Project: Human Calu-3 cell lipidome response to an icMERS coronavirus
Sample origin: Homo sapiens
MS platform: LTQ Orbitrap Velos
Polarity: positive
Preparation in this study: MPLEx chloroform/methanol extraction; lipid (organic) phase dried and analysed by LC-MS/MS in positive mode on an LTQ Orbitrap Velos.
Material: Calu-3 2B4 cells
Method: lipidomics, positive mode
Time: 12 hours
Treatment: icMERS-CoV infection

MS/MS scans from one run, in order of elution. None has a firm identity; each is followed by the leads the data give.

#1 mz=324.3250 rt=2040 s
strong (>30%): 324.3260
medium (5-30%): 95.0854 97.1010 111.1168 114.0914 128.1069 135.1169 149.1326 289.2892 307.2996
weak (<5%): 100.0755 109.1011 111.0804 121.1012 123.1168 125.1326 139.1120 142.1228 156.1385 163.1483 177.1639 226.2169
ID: Likely formula C21H41NO ([M+H]+, ion C21H42NO+). Likely class: Fatty Acyls.
Annotated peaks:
- 95.0854 = C7H11+
- 97.1010 = C7H13+
- 100.0755 = C5H10NO+
- 109.1011 = C8H13+
- 111.0804 = C7H11O+
- 111.1168 = C8H15+
- 114.0914 = C6H12NO+
- 121.1012 = C9H13+
- 123.1168 = C9H15+
- 125.1326 = C9H17+
- 128.1069 = C7H14NO+
- 135.1169 = C10H15+
- 139.1120 = C9H15O+
- 142.1228 = C8H16NO+
- 149.1326 = C11H17+
- 156.1385 = C9H18NO+
- 163.1483 = C12H19+
- 177.1639 = C13H21+
- 226.2169 = C14H28NO+
- 289.2892 = C21H37+
- 307.2996 = C21H39O+
- 324.3260 = C21H42NO+ (precursor)

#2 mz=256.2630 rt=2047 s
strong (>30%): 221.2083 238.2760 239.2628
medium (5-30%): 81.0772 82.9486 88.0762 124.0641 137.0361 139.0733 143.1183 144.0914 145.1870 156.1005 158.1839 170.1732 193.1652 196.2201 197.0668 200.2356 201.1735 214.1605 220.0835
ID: Tentative composition C16H34NO+. This scan alone may not settle the call.

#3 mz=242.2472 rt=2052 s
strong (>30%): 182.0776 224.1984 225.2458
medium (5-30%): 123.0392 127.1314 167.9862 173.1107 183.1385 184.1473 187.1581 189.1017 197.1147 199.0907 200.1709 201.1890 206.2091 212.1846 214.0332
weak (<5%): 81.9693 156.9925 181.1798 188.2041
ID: Tentative composition C15H32NO+. Some main peaks are unassigned, so the spectrum may be mixed.

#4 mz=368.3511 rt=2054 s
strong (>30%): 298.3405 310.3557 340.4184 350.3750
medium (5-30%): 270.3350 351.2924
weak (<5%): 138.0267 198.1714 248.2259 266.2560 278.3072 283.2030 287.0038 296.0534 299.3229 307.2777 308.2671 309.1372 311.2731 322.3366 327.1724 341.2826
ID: Composition C23H46NO2+; not identified further. This scan alone may not settle the call. Some main peaks are unassigned, so the spectrum may be mixed.

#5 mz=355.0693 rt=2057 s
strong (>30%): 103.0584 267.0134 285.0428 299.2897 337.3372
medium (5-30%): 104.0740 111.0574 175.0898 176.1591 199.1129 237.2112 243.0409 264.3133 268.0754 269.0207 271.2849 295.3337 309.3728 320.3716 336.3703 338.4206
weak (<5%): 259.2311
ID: Likely siloxane background ion. This scan alone may not settle the call.

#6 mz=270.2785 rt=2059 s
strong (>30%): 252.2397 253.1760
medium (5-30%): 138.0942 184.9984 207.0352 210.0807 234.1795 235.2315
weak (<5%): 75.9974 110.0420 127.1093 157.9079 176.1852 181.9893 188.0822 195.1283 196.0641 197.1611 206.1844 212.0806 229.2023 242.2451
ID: Tentative composition C17H36NO+. This scan alone may not settle the call. Some main peaks are unassigned, so the spectrum may be mixed.

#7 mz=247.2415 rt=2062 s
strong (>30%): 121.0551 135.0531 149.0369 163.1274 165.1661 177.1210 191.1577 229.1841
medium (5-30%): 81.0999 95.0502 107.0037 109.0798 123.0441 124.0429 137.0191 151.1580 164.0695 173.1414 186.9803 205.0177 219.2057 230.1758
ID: Composition C18H31+; not identified further. This scan alone may not settle the call. Some main peaks are unassigned, so the spectrum may be mixed.

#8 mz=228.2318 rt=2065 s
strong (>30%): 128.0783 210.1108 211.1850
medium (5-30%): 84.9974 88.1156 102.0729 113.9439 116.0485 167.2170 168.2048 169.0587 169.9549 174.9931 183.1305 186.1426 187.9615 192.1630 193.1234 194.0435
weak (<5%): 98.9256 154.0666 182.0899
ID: Tentative composition C14H30NO+. This scan alone may not settle the call. Some main peaks are unassigned, so the spectrum may be mixed.

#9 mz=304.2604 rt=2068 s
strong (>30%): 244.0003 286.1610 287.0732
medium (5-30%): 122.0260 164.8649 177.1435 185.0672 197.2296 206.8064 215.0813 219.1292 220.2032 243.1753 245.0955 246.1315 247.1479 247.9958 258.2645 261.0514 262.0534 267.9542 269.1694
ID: Composition C18H35NNaO+; not identified further. Another ion of the same compound would help confirm this. Some main peaks are unassigned, so the spectrum may be mixed.

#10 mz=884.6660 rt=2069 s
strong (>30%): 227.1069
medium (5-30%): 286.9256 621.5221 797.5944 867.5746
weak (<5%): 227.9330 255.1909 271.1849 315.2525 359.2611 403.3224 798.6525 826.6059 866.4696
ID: Likely formula C46H90O14 ([M+NH4]+, ion C46H94NO14+). This scan alone may not settle the call.
Ranked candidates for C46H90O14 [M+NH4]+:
- 30% CCCCCCCCCCCC(=O)OCCOCCOCCOCCOCCOCCOCCOCCOCCOCCOCCOC(=O)CCCCCCCCCCC
- 6% CCCCCCCCCCCCCC(=O)OCCOCCOCCOCCOCCOCCOCCOCCOCCOCCOCCOC(=O)CCCCCCCCC (in silico)
- 64% not listed
Annotated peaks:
- 227.1069 = C15H15O2+

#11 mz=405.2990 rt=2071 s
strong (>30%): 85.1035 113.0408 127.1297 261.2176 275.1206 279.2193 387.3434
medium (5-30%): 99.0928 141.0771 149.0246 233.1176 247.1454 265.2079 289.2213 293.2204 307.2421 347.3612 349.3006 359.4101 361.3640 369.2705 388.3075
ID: Tentative composition C25H41O4+. This scan alone may not settle the call. Some main peaks are unassigned, so the spectrum may be mixed.

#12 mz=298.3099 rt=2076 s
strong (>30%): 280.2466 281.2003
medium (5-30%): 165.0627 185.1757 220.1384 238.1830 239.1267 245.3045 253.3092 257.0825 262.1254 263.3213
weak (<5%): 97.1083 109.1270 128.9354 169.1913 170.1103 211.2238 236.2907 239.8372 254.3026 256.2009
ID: Tentative composition C19H40NO+.

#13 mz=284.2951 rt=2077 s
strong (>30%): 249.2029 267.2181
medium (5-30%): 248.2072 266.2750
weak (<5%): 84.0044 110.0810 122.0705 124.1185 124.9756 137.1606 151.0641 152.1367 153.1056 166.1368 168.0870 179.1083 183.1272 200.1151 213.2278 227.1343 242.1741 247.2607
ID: Tentative composition C18H38NO+. This scan alone may not settle the call. Some main peaks are unassigned, so the spectrum may be mixed.

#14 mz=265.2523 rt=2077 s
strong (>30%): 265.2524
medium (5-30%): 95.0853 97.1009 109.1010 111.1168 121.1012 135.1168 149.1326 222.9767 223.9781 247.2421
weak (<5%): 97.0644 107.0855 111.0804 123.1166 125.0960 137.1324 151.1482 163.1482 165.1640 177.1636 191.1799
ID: Composition C18H33O+; not identified further. Likely class: Fatty Acyls.
Annotated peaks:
- 95.0853 = C7H11+
- 97.0644 = C6H9O+
- 97.1009 = C7H13+
- 107.0855 = C8H11+
- 109.1010 = C8H13+
- 111.0804 = C7H11O+
- 111.1168 = C8H15+
- 121.1012 = C9H13+
- 123.1166 = C9H15+
- 125.0960 = C8H13O+
- 135.1168 = C10H15+
- 137.1324 = C10H17+
- 149.1326 = C11H17+
- 151.1482 = C11H19+
- 163.1482 = C12H19+
- 165.1640 = C12H21+
- 177.1636 = C13H21+
- 191.1799 = C14H23+
- 247.2421 = C18H31+
- 265.2524 = C18H33O+ (precursor)

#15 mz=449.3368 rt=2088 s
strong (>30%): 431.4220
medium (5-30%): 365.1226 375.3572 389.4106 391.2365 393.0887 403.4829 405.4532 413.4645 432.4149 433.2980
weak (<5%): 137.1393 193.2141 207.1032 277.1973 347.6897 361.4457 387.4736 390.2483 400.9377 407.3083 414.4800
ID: Tentative composition C26H45N2O4+. This scan alone may not settle the call. Some main peaks are unassigned, so the spectrum may be mixed.

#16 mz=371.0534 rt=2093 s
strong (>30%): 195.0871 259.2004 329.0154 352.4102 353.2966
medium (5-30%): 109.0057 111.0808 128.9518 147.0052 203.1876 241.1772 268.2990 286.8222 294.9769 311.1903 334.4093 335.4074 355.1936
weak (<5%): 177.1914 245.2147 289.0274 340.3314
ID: Likely metal adduct ion. This scan alone may not settle the call.

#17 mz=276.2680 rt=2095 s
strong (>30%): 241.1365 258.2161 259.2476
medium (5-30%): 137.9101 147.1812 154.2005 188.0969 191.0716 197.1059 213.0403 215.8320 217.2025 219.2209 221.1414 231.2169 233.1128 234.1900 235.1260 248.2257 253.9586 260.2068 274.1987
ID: Tentative composition C19H34N+. This scan alone may not settle the call. Some main peaks are unassigned, so the spectrum may be mixed.

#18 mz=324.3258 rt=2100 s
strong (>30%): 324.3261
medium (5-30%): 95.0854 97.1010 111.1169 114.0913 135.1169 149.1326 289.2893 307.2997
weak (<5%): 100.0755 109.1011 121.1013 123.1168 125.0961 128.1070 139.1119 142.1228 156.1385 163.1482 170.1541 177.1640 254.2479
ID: Likely formula C21H41NO ([M+H]+, ion C21H42NO+). Likely class: Fatty Acyls.
Annotated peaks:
- 95.0854 = C7H11+
- 97.1010 = C7H13+
- 100.0755 = C5H10NO+
- 109.1011 = C8H13+
- 111.1169 = C8H15+
- 114.0913 = C6H12NO+
- 121.1013 = C9H13+
- 123.1168 = C9H15+
- 125.0961 = C8H13O+
- 128.1070 = C7H14NO+
- 135.1169 = C10H15+
- 139.1119 = C9H15O+
- 142.1228 = C8H16NO+
- 149.1326 = C11H17+
- 156.1385 = C9H18NO+
- 163.1482 = C12H19+
- 170.1541 = C10H20NO+
- 177.1640 = C13H21+
- 254.2479 = C16H32NO+
- 289.2893 = C21H37+
- 307.2997 = C21H39O+
- 324.3261 = C21H42NO+ (precursor)

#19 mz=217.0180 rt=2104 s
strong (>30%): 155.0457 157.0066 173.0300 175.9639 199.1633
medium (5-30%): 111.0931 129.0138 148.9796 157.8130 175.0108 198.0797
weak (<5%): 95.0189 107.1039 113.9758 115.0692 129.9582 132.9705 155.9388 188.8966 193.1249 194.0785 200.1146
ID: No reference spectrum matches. No formula scored well. Precursor loses CO2 to 173.0300.

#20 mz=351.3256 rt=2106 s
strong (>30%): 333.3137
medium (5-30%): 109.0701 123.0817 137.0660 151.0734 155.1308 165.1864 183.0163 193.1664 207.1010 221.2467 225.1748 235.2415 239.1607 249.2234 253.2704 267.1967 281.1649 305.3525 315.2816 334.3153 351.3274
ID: Composition C23H43O2+; not identified further. This scan alone may not settle the call.

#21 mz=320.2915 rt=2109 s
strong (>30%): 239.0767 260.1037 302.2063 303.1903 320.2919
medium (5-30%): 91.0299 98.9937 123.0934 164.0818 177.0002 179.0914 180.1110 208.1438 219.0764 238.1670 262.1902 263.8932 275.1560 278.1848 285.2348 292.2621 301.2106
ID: Tentative composition C19H39NNaO+. Another ion of the same compound would help confirm this. Some main peaks are unassigned, so the spectrum may be mixed.

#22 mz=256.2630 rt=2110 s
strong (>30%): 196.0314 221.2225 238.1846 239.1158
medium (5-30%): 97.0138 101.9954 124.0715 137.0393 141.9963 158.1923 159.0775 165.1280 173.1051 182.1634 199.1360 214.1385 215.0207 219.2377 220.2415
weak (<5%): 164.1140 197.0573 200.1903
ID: Tentative composition C16H34NO+. This scan alone may not settle the call. Some main peaks are unassigned, so the spectrum may be mixed.
